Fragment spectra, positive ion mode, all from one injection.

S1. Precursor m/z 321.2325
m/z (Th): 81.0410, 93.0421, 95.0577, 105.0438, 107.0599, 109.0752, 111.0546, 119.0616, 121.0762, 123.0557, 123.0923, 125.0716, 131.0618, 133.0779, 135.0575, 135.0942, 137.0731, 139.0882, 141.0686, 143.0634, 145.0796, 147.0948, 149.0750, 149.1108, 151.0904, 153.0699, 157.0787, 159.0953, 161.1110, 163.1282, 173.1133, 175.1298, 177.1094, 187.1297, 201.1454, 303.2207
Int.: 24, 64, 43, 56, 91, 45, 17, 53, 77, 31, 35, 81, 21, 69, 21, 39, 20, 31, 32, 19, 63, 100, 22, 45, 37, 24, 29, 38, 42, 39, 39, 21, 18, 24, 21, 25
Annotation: Losses from the precursor: H2O to 303.2207. Low-mass fragments fit 107.0599 C6H7N2+. It comes off at 38 s.

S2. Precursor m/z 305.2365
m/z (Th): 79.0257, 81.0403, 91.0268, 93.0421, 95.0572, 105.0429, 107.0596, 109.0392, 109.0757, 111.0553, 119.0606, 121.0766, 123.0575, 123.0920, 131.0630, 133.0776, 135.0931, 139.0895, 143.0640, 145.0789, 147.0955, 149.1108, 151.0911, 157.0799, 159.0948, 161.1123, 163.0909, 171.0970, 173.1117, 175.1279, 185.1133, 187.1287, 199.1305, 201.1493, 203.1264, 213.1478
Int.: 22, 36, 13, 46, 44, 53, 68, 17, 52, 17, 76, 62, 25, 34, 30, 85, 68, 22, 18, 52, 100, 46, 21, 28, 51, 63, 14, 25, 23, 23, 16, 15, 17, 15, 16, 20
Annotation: No annotation. It comes off at 40 s.

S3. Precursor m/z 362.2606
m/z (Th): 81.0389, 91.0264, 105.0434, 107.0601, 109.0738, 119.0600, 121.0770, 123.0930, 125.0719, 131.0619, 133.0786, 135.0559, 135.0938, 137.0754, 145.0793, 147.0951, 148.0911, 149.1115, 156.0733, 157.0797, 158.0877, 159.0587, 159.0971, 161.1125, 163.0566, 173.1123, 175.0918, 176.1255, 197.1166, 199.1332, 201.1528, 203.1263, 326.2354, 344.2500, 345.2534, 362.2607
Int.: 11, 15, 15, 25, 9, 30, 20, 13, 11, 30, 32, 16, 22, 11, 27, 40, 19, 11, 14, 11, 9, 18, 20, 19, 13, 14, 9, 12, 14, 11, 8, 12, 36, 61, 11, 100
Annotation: Losses from the precursor: H2O to 344.2500. Low-mass fragments fit 119.0600 C7H7N2+, 107.0601 C6H7N2+. It comes off at 35 s.

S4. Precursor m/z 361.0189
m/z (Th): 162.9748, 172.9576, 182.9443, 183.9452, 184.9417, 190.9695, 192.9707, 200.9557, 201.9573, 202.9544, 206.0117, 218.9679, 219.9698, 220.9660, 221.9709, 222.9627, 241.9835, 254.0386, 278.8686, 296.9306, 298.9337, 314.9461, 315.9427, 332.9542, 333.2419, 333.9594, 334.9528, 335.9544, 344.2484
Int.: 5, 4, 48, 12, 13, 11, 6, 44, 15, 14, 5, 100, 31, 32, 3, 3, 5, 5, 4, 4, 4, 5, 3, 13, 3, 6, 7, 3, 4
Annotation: Reads as inorganic or metal-containing ion. Estimated probability 0.80. It comes off at 13 s.

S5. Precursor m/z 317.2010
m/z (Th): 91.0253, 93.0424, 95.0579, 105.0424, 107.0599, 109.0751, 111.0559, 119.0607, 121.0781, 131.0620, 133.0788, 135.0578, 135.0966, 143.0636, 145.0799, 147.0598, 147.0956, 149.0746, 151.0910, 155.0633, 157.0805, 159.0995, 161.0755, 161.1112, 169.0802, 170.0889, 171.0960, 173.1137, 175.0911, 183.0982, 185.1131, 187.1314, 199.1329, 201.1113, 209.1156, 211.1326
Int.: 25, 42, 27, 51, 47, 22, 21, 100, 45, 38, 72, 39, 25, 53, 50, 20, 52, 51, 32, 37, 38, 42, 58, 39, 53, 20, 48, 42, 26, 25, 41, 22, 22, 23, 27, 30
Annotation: Low-mass fragments fit 119.0607 C7H7N2+, 111.0559 C5H7N2O+, 107.0599 C6H7N2+. It comes off at 66 s.

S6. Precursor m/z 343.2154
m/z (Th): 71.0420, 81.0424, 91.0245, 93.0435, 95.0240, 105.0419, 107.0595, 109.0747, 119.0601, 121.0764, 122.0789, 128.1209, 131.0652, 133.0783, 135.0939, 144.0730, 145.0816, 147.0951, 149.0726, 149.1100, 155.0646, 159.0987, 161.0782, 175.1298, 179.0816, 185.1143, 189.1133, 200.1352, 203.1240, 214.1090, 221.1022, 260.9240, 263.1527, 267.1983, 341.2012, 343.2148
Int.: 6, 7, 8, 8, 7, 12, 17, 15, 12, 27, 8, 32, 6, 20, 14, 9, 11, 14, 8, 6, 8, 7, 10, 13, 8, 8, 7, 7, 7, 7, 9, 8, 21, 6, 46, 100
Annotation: Low-mass fragments fit 119.0601 C7H7N2+, 95.0240 C4H3N2O+. It comes off at 35 s.

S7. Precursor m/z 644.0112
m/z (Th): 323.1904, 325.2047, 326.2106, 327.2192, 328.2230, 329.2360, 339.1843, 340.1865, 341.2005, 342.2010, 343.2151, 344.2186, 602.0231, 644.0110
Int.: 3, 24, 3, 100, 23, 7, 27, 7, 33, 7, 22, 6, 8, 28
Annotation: Reads as inorganic or metal-containing ion. This scan alone may not settle the call. Estimated probability 0.78. It comes off at 8 s.

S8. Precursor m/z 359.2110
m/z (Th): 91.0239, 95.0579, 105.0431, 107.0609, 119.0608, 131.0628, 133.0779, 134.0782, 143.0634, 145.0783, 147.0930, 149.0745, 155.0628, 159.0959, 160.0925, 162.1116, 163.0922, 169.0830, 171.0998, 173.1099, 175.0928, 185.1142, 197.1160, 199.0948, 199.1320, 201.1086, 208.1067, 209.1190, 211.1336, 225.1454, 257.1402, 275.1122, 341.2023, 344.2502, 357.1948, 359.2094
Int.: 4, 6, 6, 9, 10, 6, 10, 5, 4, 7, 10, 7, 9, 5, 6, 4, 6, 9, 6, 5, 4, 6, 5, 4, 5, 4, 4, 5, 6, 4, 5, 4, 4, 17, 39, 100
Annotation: Low-mass fragments fit 119.0608 C7H7N2+, 107.0609 C6H7N2+. It comes off at 159 s.

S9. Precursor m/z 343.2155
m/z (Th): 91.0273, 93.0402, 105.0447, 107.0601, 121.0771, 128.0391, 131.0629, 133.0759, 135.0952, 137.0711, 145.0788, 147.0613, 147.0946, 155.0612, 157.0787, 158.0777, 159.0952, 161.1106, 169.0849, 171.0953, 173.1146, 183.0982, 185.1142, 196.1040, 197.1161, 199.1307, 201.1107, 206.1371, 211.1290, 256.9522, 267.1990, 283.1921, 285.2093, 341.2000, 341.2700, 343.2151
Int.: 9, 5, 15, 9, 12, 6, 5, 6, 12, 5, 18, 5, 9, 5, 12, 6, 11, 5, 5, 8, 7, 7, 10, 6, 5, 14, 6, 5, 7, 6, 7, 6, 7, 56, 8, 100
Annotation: Low-mass fragments fit 137.0711 C7H9N2O+, 107.0601 C6H7N2+, 105.0447 C6H5N2+. It comes off at 146 s.

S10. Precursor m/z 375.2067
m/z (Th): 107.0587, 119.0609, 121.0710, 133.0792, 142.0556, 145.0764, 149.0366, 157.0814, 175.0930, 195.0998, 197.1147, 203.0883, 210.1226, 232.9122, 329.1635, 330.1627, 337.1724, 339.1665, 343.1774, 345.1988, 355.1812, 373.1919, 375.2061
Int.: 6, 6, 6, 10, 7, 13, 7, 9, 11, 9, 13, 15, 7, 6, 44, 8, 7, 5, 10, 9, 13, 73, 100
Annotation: Losses from the precursor: C2H6O to 329.1635. Low-mass fragments fit 119.0609 C7H7N2+. It comes off at 163 s.

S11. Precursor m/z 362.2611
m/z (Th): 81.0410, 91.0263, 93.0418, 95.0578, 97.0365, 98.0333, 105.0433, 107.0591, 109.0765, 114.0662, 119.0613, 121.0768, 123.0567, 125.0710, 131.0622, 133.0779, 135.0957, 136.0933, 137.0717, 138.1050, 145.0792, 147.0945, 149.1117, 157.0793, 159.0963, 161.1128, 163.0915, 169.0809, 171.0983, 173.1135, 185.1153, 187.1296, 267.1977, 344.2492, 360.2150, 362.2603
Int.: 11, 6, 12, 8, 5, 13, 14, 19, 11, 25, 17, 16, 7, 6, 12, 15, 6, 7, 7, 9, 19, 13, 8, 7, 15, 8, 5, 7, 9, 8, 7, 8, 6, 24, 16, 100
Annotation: Losses from the precursor: H2O to 344.2492. Low-mass fragments fit 125.0710 C6H9N2O+, 114.0662 C4H8N3O+, 109.0765 C6H9N2+. It comes off at 155 s.

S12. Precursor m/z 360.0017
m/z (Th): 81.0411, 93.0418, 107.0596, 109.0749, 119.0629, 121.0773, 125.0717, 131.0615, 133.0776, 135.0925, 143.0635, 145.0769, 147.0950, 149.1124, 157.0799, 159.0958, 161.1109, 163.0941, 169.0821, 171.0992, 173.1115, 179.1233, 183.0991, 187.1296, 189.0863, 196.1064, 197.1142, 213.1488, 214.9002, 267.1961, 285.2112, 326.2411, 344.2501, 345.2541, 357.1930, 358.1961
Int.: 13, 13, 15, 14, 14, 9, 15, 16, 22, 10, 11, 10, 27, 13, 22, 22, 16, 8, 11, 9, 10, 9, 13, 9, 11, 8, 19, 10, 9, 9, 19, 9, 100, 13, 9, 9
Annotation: Reads as inorganic or metal-containing ion. This scan alone may not settle the call. Estimated probability 0.70. It comes off at 12 s.

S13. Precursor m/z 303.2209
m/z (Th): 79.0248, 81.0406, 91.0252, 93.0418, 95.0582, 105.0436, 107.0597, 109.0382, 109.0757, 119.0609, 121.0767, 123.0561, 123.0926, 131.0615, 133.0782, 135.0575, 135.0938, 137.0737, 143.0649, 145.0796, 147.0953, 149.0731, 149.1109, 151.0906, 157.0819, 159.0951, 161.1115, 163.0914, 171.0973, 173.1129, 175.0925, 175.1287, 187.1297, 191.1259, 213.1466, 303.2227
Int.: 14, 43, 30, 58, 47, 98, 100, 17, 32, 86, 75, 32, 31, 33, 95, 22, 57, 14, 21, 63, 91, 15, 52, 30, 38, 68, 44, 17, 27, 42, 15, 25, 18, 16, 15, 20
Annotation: No annotation. It comes off at 131 s.

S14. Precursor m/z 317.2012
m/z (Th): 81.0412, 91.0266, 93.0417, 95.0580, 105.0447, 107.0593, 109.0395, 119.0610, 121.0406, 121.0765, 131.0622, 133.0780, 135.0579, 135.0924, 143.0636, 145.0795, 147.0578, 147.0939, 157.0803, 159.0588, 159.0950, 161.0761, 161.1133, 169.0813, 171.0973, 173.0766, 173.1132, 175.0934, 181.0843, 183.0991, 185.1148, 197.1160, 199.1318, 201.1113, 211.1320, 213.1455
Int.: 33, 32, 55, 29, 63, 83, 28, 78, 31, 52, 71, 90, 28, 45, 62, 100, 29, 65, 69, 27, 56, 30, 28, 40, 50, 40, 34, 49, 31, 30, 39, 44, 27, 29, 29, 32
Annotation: Low-mass fragments fit 109.0395 C5H5N2O+, 105.0447 C6H5N2+. It comes off at 146 s.

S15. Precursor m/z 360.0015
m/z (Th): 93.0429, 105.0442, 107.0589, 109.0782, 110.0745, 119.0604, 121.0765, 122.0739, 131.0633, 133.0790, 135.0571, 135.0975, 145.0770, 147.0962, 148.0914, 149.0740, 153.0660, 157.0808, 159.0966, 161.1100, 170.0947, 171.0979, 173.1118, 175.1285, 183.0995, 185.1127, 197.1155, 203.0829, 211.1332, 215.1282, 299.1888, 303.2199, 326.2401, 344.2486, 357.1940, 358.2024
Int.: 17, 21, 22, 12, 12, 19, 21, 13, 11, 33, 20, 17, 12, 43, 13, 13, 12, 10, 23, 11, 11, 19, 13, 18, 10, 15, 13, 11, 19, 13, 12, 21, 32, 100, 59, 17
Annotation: Low-mass fragments fit 153.0660 C7H9N2O2+, 119.0604 C7H7N2+, 105.0442 C6H5N2+. It comes off at 84 s.

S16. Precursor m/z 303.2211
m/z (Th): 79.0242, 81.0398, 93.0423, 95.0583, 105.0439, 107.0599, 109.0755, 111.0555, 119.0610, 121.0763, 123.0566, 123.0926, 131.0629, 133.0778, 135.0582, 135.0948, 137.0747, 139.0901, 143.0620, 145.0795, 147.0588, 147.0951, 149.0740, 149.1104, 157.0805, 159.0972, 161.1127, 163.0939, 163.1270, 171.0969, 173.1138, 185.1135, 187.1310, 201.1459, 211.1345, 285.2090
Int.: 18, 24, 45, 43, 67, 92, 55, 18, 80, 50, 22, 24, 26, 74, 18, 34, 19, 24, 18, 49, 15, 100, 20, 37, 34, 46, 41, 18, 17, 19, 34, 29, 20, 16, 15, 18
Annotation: Losses from the precursor: H2O to 285.2090. It comes off at 156 s.

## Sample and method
Organism: Sarcophyton glaucum
MS platform: maXis
This injection: extract: dichloromethane-methanol (1:1); strain: S. glaucum clade F; latitude and longitude as deposited: 7.83 N, 134.52 E; material: soft coral crude extract; method: C18 reverse phase, ESI positive, maXis
Data set: Sarcophyton coral samples from Palau
Keywords: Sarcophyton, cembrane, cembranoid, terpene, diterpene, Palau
